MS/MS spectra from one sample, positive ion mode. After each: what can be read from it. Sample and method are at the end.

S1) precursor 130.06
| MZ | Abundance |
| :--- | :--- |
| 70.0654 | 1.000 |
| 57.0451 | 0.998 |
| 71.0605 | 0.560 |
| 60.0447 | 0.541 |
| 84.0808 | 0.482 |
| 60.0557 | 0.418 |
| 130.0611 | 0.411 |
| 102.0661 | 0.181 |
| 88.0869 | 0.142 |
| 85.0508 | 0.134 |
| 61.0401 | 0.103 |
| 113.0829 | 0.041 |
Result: Fragments with one fitting formula: 102.0661 C3H8N3O+, 71.0605 C3H7N2+, 60.0447 C2H6NO+, 57.0451 C2H5N2+. Retention time: 10.8 min.

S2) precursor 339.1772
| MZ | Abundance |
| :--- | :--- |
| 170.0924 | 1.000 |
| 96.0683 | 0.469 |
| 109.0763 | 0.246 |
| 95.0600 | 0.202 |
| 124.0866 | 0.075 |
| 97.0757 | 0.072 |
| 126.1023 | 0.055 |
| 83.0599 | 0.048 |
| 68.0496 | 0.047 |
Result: Possibly a dimer of the ion at 170.0924. Fragments with one fitting formula: 170.0924 C7H12N3O2+, 126.1023 C6H12N3+, 124.0866 C6H10N3+, 109.0763 C6H9N2+, 97.0757 C5H9N2+, 95.0600 C5H7N2+. Retention time: 10.8 min.

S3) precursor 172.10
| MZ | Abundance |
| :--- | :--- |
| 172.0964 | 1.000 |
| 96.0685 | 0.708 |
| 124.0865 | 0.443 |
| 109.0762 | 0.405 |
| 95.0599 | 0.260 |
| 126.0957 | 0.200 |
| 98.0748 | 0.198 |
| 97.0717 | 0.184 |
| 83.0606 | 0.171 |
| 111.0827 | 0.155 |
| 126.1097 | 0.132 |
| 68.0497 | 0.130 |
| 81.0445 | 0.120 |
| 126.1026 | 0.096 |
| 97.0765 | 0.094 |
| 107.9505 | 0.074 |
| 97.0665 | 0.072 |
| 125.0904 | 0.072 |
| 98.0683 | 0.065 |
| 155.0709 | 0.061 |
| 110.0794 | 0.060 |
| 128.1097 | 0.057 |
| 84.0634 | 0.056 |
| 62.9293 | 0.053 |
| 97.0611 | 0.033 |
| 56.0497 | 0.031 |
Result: Not annotated. Retention time: 10.8 min.

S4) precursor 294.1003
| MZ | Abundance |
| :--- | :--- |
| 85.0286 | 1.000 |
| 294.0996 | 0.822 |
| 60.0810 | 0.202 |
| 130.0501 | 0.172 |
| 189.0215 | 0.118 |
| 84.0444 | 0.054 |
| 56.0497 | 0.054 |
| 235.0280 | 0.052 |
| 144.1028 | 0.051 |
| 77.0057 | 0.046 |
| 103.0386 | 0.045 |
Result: Fragments with one fitting formula: 130.0501 C5H8NO3+, 85.0286 C4H5O2+, 84.0444 C4H6NO+, 60.0810 C3H10N+, 56.0497 C3H6N+. Commonly read as 85.0286 (the acylcarnitine marker), though other structures fit. Retention time: 10.8 min.

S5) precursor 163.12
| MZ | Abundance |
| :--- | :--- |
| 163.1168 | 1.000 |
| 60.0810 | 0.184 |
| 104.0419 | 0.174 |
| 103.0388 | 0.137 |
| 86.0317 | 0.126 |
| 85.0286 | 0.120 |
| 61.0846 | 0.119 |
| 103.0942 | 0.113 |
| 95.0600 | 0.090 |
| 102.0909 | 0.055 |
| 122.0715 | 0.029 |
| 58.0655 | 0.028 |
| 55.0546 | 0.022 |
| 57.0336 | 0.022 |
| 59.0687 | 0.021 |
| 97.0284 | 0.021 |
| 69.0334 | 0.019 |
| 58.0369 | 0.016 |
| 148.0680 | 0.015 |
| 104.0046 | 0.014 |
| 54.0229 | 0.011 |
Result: Fragments with one fitting formula: 60.0810 C3H10N+, 58.0655 C3H8N+, 55.0546 C4H7+. Retention time: 10.8 min.

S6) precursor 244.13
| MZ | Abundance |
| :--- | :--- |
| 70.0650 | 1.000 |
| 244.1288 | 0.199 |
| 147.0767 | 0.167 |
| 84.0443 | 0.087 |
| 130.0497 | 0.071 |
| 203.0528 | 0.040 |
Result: Fragments with one fitting formula: 147.0767 C5H11N2O3+, 130.0497 C5H8NO3+, 84.0443 C4H6NO+, 70.0650 C4H8N+. Commonly read as 70.0650 (proline immonium), though other structures fit. Retention time: 10.8 min.

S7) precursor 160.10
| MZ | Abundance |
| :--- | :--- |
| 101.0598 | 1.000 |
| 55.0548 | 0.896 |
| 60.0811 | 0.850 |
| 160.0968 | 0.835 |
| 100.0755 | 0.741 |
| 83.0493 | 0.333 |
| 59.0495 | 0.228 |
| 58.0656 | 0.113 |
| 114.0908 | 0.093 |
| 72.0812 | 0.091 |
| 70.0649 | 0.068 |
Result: Not annotated. Retention time: 10.9 min.

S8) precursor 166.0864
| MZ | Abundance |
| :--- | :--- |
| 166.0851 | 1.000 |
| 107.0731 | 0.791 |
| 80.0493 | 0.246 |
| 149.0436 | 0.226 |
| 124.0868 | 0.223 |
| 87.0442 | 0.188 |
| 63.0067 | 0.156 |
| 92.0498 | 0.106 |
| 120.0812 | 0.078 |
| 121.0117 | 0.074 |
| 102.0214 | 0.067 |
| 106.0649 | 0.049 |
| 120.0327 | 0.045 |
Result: Fragments with one fitting formula: 124.0868 C6H10N3+, 120.0812 C8H10N+, 106.0649 C7H8N+, 92.0498 C6H6N+, 87.0442 C4H7O2+, 80.0493 C5H6N+. Retention time: 10.9 min.

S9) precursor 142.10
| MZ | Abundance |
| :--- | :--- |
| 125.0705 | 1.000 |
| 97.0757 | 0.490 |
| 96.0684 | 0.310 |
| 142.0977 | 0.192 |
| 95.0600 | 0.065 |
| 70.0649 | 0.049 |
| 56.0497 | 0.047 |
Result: No annotation. Retention time: 10.9 min.

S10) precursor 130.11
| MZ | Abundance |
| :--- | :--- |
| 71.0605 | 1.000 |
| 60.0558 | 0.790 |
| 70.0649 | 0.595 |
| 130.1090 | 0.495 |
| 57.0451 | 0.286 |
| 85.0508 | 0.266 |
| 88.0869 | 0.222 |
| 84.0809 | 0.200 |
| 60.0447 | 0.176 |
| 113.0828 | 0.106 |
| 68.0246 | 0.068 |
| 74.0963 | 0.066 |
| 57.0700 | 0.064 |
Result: Fragments with one fitting formula: 88.0869 C3H10N3+, 84.0809 C5H10N+, 74.0963 C4H12N+, 71.0605 C3H7N2+, 70.0649 C4H8N+, 60.0447 C2H6NO+, 57.0700 C4H9+, 57.0451 C2H5N2+. Commonly read as 84.0809 (lysine or pipecolate immonium), 70.0649 (proline immonium), though other structures fit. Retention time: 10.9 min.

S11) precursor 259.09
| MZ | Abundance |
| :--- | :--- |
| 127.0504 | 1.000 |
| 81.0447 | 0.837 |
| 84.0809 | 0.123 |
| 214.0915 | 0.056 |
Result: Fragments with one fitting formula: 81.0447 C4H5N2+. Retention time: 10.9 min.

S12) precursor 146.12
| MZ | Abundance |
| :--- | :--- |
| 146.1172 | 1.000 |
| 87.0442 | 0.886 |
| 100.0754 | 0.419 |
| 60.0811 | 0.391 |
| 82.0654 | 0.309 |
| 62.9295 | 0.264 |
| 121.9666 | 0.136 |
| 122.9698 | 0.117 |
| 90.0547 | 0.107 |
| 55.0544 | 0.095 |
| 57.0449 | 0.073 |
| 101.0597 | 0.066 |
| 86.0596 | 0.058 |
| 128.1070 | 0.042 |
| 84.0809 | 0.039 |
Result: Unknown. Retention time: 10.9 min.

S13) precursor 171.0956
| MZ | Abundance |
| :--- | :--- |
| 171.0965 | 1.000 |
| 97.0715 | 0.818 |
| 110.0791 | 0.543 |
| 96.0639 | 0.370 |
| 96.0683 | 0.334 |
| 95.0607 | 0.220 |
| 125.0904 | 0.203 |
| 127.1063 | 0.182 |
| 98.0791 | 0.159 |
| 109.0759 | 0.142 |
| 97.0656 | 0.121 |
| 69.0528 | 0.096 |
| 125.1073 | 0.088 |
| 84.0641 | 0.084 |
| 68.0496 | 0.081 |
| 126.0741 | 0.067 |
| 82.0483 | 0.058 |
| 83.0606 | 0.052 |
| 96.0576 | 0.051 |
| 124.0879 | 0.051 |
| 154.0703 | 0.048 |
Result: Ion formula C7H12N3O2+; adduct and structure open. The selected precursor is its M+1 isotope peak. Retention time: 10.9 min.

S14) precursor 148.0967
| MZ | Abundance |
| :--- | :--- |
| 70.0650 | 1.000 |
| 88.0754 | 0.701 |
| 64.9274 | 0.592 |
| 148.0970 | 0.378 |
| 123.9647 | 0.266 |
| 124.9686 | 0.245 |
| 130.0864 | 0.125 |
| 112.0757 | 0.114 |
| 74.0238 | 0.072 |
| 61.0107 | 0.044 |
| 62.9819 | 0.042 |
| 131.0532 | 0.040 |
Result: Fragments with one fitting formula: 130.0864 C6H12NO2+, 88.0754 C4H10NO+, 74.0238 C2H4NO2+, 70.0650 C4H8N+. Commonly read as 70.0650 (proline immonium), though other structures fit. Retention time: 10.9 min.

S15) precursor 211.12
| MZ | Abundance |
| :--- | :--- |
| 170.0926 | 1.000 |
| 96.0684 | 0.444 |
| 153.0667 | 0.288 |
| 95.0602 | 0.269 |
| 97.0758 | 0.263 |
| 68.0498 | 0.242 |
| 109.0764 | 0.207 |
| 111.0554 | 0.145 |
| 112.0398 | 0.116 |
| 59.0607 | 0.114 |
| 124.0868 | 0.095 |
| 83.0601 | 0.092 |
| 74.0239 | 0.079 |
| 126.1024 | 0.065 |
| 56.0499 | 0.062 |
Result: Fragments with one fitting formula: 170.0926 C7H12N3O2+, 126.1024 C6H12N3+, 124.0868 C6H10N3+, 112.0398 C5H6NO2+, 111.0554 C5H7N2O+, 109.0764 C6H9N2+, 97.0758 C5H9N2+, 95.0602 C5H7N2+, 83.0601 C4H7N2+, 74.0239 C2H4NO2+, 68.0498 C4H6N+, 59.0607 C2H7N2+, 56.0499 C3H6N+. Retention time: 10.9 min.

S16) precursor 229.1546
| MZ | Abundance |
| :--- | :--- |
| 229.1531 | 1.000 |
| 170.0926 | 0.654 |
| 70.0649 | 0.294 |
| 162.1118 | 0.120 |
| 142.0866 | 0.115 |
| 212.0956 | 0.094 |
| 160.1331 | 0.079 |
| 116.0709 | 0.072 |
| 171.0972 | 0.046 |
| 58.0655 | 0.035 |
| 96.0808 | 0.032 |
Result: Fragments with one fitting formula: 170.0926 C7H12N3O2+, 160.1331 C8H18NO2+, 142.0866 C7H12NO2+, 116.0709 C5H10NO2+, 70.0649 C4H8N+, 58.0655 C3H8N+. Commonly read as 70.0649 (proline immonium), though other structures fit. Retention time: 10.9 min.

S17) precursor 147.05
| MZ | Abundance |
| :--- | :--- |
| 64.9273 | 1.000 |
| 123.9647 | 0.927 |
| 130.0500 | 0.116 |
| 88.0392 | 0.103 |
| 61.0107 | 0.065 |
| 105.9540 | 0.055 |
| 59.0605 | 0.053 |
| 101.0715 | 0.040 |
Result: Not annotated. Retention time: 10.9 min.

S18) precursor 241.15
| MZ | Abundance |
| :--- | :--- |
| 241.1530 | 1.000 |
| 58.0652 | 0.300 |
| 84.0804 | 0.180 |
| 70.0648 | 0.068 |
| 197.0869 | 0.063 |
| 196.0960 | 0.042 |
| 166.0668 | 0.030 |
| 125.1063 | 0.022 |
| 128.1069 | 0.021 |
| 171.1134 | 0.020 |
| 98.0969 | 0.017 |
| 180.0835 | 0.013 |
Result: Fragments with one fitting formula: 98.0969 C6H12N+, 84.0804 C5H10N+, 70.0648 C4H8N+, 58.0652 C3H8N+. Commonly read as 84.0804 (lysine or pipecolate immonium), 70.0648 (proline immonium), though other structures fit. Retention time: 10.9 min.

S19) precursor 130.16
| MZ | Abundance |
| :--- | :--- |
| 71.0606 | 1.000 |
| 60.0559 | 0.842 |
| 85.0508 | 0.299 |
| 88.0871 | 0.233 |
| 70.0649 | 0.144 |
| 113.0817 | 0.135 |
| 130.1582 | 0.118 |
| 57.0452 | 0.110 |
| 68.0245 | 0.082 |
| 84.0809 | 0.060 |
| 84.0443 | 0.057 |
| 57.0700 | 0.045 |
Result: Not annotated. Retention time: 10.9 min.

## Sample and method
Sample origin: Homo sapiens
MS platform: Q Exactive
Preparation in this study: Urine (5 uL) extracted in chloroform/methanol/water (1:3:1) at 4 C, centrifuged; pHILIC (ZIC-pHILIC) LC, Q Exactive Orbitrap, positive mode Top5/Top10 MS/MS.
Sample: method: pHILIC, Q Exactive, positive mode MS/MS; material: urine; extract: chloroform/methanol/water (1:3:1); clinical group: resistant hypertension patients; smoking: NonSmoker
Title: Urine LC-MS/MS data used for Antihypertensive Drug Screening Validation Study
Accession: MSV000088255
